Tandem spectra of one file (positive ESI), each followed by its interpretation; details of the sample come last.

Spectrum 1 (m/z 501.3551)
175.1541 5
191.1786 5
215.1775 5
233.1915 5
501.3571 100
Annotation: Best ion formula, uncertain: C31H49O5+. A better scan would help confirm this. RT = 449 s

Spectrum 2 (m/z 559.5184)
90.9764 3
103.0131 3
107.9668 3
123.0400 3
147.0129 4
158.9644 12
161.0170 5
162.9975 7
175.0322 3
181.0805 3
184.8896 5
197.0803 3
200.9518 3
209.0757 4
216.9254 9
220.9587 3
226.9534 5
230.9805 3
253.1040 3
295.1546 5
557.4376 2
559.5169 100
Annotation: Reads as inorganic or metal-containing ion. A better scan would help confirm this. (p = 0.78). RT = 706 s

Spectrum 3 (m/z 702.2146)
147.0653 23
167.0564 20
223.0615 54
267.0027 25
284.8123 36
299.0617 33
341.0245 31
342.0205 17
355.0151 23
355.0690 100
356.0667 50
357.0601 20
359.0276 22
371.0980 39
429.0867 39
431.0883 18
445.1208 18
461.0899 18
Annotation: Reads as siloxane background ion. A better scan would help confirm this. (p = 0.93). RT = 577 s

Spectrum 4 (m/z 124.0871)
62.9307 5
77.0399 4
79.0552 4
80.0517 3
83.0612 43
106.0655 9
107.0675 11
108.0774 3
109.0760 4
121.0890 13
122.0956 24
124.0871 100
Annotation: Best ion formula, uncertain: C6H10N3+. RT = 730 s

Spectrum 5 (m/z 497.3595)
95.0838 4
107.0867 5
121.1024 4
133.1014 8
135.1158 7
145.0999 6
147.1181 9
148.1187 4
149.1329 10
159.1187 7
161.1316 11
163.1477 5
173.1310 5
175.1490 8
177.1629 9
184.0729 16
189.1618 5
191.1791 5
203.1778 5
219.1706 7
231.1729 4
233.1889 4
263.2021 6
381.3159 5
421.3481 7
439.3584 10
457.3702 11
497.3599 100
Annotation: Fragments with one fitting formula: 163.1477 C12H19+, 149.1329 C11H17+, 133.1014 C10H13+. RT = 394 s

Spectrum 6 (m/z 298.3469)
158.1906 19 C10H24N+ (C10H20 lost)
186.2222 10 C12H28N+ (C8H16 lost)
298.3475 100 C20H44N+ (precursor)
Annotation: The ion is C20H44N+. Class: Organonitrogen compounds. (p = 1.00). RT = 410 s

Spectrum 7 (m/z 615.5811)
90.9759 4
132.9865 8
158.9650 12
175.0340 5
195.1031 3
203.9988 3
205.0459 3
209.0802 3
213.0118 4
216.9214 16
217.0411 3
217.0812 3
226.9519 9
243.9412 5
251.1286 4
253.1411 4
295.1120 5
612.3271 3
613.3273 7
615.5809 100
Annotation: Reads as inorganic or metal-containing ion. A better scan would help confirm this. (p = 0.78). RT = 723 s

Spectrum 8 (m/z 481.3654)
95.0857 16 C7H11+
107.0861 17 C8H11+
109.1016 20 C8H13+
121.1019 23 C9H13+
133.1016 24 C10H13+
135.1172 15 C10H15+
139.1118 11 C9H15O+
147.1154 19
149.1334 24 C11H17+
161.1329 25 C12H17+
163.1480 41 C12H19+
175.1499 19
177.1634 18 C13H21+
187.1498 11
189.1646 21 C14H21+
191.1814 11
201.1657 16
203.1795 36 C15H23+
215.1794 26 C16H23+
217.1960 20 C16H25+
219.1761 18
221.1908 23 C15H25O+
229.1967 29
247.2043 21 C15H28NaO+
423.3623 42 C30H47O+ (H3NaO2 lost)
424.3605 13
441.3715 29
481.3655 100 C30H50NaO3+ (precursor)
Annotation: Ion C30H50NaO3+, likely [M+Na]+ of C30H50O3; structure open. (p = 0.86). RT = 446 s

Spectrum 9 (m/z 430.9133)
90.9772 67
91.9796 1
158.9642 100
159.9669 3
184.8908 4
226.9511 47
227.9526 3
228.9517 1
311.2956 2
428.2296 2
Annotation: Reads as salt cluster ion (C6H6O12Na7+). (p = 0.84). RT = 731 s

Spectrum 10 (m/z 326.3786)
186.2221 16 C12H28N+ (C10H20 lost)
187.2277 3
326.3801 100 C22H48N+ (precursor)
Annotation: Didecyl-dimethylammonium, CCCCCCCCCC[N+](C)(C)CCCCCCCCCC or a close isomer (C22H48N, [M]+). Class: Organonitrogen compounds. (p = 0.96). RT = 449 s.
Ranked candidates for C22H48N [M]+: Didecyl-dimethylammonium, CCCCCCCCCC[N+](C)(C)CCCCCCCCCC, p=0.96 | not listed, p=0.04

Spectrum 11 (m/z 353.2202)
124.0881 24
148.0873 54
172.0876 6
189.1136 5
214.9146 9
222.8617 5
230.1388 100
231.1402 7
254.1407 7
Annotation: Reads as magnesium adduct ion (MgC13H35N3O4S+). A better scan would help confirm this. (p = 0.69). RT = 737 s

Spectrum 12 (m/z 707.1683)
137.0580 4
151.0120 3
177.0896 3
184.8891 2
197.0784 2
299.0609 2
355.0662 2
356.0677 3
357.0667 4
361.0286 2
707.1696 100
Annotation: Reads as siloxane background ion. A better scan would help confirm this. (p = 0.93). RT = 576 s

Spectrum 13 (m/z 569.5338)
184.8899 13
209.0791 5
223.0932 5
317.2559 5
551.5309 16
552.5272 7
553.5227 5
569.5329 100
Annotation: Reads as inorganic or metal-containing ion. (p = 0.80). RT = 511 s

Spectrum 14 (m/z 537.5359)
90.9784 3
107.9672 3
123.0423 4
132.9874 4
158.9650 3
163.0711 2
165.0516 2
175.0344 3
177.0876 4
179.0662 4
181.0844 3
195.0980 2
205.0398 3
209.0767 3
223.0941 3
237.1071 3
267.1214 3
281.2949 18 C18H37N2+
282.2793 100 C18H36NO+
283.2832 25
291.1555 2
295.1493 2
299.3050 18 C18H39N2O+
311.1440 3
365.1586 3
535.2502 3
535.3256 6
537.5360 2 C34H69N2O2+ (precursor)
Annotation: Ion C34H69N2O2+, likely [M+H]+ of C34H68N2O2; structure open. A better scan would help confirm this. (p = 0.72). RT = 696 s.
Ranked candidates for C34H68N2O2 [M+H]+: N-[2-(hexadecanoylamino)ethyl]hexadecanamide, CCCCCCCCCCCCCCCC(=O)NCCNC(=O)CCCCCCCCCCCCCCC, p=0.32 | 2-hexyl-N-[2-(2-hexyldecanoylamino)ethyl]decanamide, CCCCCCCCC(CCCCCC)C(=O)NCCNC(=O)C(CCCCCC)CCCCCCCC, p=0.05 | not listed, p=0.63

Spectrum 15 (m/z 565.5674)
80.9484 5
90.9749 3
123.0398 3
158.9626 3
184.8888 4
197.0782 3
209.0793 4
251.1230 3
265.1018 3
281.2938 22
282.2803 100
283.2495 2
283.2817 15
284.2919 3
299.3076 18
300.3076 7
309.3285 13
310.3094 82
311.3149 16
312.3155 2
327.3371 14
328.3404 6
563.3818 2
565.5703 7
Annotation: Best ion formula, uncertain: C36H73N2O2+. This spectrum alone may not be enough to confirm it. RT = 601 s

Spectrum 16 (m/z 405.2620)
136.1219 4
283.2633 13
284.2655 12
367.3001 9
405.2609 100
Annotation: Best ion formula, uncertain: C22H38NaO5+. A better scan would help confirm this. RT = 413 s

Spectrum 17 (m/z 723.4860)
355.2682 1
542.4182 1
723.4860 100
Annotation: The ion is C35H72NaO13+. This ion alone may not settle the call. RT = 424 s

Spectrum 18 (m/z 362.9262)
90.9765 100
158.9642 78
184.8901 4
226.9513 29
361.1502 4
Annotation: Reads as inorganic or metal-containing ion. (p = 0.80). RT = 729 s

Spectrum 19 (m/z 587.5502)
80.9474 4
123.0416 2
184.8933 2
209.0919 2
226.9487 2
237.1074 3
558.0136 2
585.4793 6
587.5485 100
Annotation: Reads as inorganic or metal-containing ion. A better scan would help confirm this. (p = 0.77). RT = 601 s

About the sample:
Species: Acinonyx jubatus
Acquired on: maXis
Run details: treatment: original diet (Special Beef); method: C18 positive ESI maXis; material: feces; health: unhealthy
Title: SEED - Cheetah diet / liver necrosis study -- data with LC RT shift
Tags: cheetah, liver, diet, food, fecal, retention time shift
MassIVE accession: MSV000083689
